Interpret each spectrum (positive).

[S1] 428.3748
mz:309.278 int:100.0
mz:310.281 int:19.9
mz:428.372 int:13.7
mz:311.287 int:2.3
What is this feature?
Tentatively CCCCCCCCC=CCCCCCCCC(=O)OCC[N+](C)(CCO)CCO or a related isomer (C25H50NO4, [M]+). Confidence 0.59. RT = 483 s.
Assigned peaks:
- 309.278: C20H37O2+
- 428.372: precursor
Possible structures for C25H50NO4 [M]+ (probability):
- CCCCCCCCC=CCCCCCCCC(=O)OCC[N+](C)(CCO)CCO: 0.59
- other: 0.41

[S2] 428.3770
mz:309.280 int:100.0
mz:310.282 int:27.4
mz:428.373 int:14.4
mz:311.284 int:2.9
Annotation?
Tentative composition C25H50NO4+. Confidence 0.52. RT = 486 s.
Assigned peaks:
- 309.280: C20H37O2+
- 428.373: precursor
Possible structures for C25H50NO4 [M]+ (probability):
- CCCCCCCCC=CCCCCCCCC(=O)OCC[N+](C)(CCO)CCO: 0.39
- other: 0.61

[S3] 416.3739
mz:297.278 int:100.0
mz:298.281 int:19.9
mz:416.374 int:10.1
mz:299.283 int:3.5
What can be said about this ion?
Tentative composition C24H50NO4+. Confidence 0.75. RT = 494 s.
Assigned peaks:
- 297.278: C19H37O2+
- 416.374: precursor
Possible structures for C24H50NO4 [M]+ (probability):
- CCCCCCCCCCCCCCCCC(=O)OCC[N+](C)(CCO)CCO (in silico): 0.11
- other: 0.89

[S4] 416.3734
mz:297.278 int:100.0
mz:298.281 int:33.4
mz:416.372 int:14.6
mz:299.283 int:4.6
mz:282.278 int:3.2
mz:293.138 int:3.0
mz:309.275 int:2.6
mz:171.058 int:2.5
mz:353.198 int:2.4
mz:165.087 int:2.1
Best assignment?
Tentative composition C24H50NO4+. Confidence 0.75. RT = 496 s.
Assigned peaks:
- 297.278: C19H37O2+
- 416.372: precursor
Possible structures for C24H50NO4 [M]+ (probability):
- CCCCCCCCCCCCCCCCC(=O)OCC[N+](C)(CCO)CCO (in silico): 0.11
- other: 0.89

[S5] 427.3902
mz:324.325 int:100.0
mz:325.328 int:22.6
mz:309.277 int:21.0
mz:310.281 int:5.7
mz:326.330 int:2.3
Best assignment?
Tentatively carboxymethyl-dimethyl-[3-(octadecanoylamino)propyl]azanium, CCCCCCCCCCCCCCCCCC(=O)NCCC[N+](C)(C)CC(=O)[O-] or a related isomer (C25H50N2O3, [M+H]+). Confidence 0.68. RT = 501 s.
Assigned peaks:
- 309.277: C20H37O2+
- 324.325: C21H42NO+
Possible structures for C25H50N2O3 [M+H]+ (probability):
- carboxymethyl-dimethyl-[3-(octadecanoylamino)propyl]azanium, CCCCCCCCCCCCCCCCCC(=O)NCCC[N+](C)(C)CC(=O)[O-]: 0.68
- CC(C)CCCCCCCCCCCCCCC(=O)NCCC[N+](C)(C)CC(=O)[O-]: 0.06
- other: 0.26

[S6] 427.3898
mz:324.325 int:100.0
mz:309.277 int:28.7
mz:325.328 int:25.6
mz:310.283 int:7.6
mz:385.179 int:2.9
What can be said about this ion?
Tentatively carboxymethyl-dimethyl-[3-(octadecanoylamino)propyl]azanium, CCCCCCCCCCCCCCCCCC(=O)NCCC[N+](C)(C)CC(=O)[O-] or a related isomer (C25H50N2O3, [M+H]+). Confidence 0.66. RT = 503 s.
Assigned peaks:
- 309.277: C20H37O2+
- 324.325: C21H42NO+
Possible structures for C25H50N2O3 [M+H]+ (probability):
- carboxymethyl-dimethyl-[3-(octadecanoylamino)propyl]azanium, CCCCCCCCCCCCCCCCCC(=O)NCCC[N+](C)(C)CC(=O)[O-]: 0.66
- CC(C)CCCCCCCCCCCCCCC(=O)NCCC[N+](C)(C)CC(=O)[O-]: 0.06
- other: 0.28

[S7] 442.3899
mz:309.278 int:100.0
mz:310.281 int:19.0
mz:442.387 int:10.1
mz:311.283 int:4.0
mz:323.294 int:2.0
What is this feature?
Tentative composition C26H52NO4+. A better scan would help confirm this. Confidence 0.85. RT = 516 s.
Assigned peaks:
- 309.278: C20H37O2+
- 442.387: precursor

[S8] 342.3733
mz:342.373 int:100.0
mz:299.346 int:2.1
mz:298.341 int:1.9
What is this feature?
Ion formula C22H48NO+; adduct and structure open. A better scan would help confirm this. RT = 518 s

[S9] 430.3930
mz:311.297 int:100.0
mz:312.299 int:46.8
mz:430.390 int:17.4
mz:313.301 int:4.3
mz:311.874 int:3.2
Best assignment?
Tentatively bis(2-hydroxyethyl)-methyl-(2-octadecanoyloxyethyl)azanium, CCCCCCCCCCCCCCCCCC(=O)OCC[N+](C)(CCO)CCO or a related isomer (C25H52NO4, [M]+). Confidence 0.62. RT = 519 s.
Assigned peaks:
- 311.297: C20H39O2+
- 430.390: precursor
Possible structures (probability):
- bis(2-hydroxyethyl)-methyl-(2-octadecanoyloxyethyl)azanium, CCCCCCCCCCCCCCCCCC(=O)OCC[N+](C)(CCO)CCO as [M]+: 0.62
- 2-(2-prop-2-enoxyethoxy)ethyl octadecanoate, C=CCOCCOCCOC(=O)CCCCCCCCCCCCCCCCC as [M+NH4]+: 0.04
- 2-[2-[2-(methylamino)ethoxy]ethoxy]ethyl octadecanoate, CCCCCCCCCCCCCCCCCC(=O)OCCOCCOCCNC as [M+H]+: 0.03
- other: 0.31

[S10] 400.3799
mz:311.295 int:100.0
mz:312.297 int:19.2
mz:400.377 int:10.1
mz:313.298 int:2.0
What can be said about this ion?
Tentatively 2-hydroxyethyl-dimethyl-(2-octadecanoyloxyethyl)azanium, CCCCCCCCCCCCCCCCCC(=O)OCC[N+](C)(C)CCO or a related isomer (C24H50NO3, [M]+). Confidence 0.59. RT = 530 s.
Assigned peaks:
- 311.295: C20H39O2+
- 400.377: precursor
Possible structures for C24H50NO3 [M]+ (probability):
- 2-hydroxyethyl-dimethyl-(2-octadecanoyloxyethyl)azanium, CCCCCCCCCCCCCCCCCC(=O)OCC[N+](C)(C)CCO: 0.59
- other: 0.41

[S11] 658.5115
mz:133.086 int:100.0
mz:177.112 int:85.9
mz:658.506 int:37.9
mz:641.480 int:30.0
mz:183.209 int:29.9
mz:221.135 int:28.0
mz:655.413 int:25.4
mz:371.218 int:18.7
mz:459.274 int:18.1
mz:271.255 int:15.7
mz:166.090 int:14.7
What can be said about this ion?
Likely formula C33H68O11 ([M+NH4]+, ion C33H72NO11+). Confidence 0.73. RT = 532 s.
Assigned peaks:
- 183.209: C13H27+
- 641.480: C33H69O11+
- 658.506: precursor
Possible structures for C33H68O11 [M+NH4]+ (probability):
- C13-Alcohol-10-ethoxylate, CCCCCCCCCCCCCOCCOCCOCCOCCOCCOCCOCCOCCOCCOCCO: 0.43
- other: 0.57

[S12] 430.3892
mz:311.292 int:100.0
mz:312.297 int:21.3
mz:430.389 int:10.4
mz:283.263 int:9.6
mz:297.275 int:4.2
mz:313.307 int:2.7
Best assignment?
Tentatively bis(2-hydroxyethyl)-methyl-(2-octadecanoyloxyethyl)azanium, CCCCCCCCCCCCCCCCCC(=O)OCC[N+](C)(CCO)CCO or a related isomer (C25H52NO4, [M]+). Confidence 0.62. RT = 534 s.
Assigned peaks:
- 283.263: C18H35O2+
- 297.275: C19H37O2+
- 311.292: C20H39O2+
- 430.389: precursor
Possible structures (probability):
- bis(2-hydroxyethyl)-methyl-(2-octadecanoyloxyethyl)azanium, CCCCCCCCCCCCCCCCCC(=O)OCC[N+](C)(CCO)CCO as [M]+: 0.62
- 2-(2-prop-2-enoxyethoxy)ethyl octadecanoate, C=CCOCCOCCOC(=O)CCCCCCCCCCCCCCCCC as [M+NH4]+: 0.04
- 2-[2-[2-(methylamino)ethoxy]ethoxy]ethyl octadecanoate, CCCCCCCCCCCCCCCCCC(=O)OCCOCCOCCNC as [M+H]+: 0.03
- other: 0.31

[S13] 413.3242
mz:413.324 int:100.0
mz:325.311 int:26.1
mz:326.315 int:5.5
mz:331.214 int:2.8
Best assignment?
Likely formula C22H46O5 ([M+Na]+, ion C22H46NaO5+). Another ion of the same compound would help confirm this. Confidence 0.75. RT = 560 s.
Assigned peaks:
- 325.311: C21H41O2+
- 413.324: precursor

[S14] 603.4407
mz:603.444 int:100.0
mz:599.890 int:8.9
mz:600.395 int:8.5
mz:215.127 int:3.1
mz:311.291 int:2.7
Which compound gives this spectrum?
Tentative composition C31H64NaO9+. A better scan would help confirm this. RT = 562 s

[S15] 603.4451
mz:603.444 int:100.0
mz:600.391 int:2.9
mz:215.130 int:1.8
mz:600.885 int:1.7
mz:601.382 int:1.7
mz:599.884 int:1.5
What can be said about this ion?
Tentative composition C31H64NaO9+. A better scan would help confirm this. RT = 564 s

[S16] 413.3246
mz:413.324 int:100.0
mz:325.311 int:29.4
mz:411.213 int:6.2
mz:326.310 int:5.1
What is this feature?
Tentatively 2-[2-[2-(2-tetradecoxyethoxy)ethoxy]ethoxy]ethanol, CCCCCCCCCCCCCCOCCOCCOCCOCCO or a related isomer (C22H46O5, [M+Na]+). Class: Organooxygen compounds. Another ion of the same compound would help confirm this. Confidence 0.51. RT = 564 s.
Assigned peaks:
- 325.311: C21H41O2+
- 413.324: precursor

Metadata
Organism listed for the study: Homo sapiens
Instrument: maXis
Preparation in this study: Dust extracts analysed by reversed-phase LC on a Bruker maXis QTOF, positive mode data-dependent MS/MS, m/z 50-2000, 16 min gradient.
Material: child mattress dust
Health: no asthma
Title: Mattress Dust
Keywords: asthma
Accession: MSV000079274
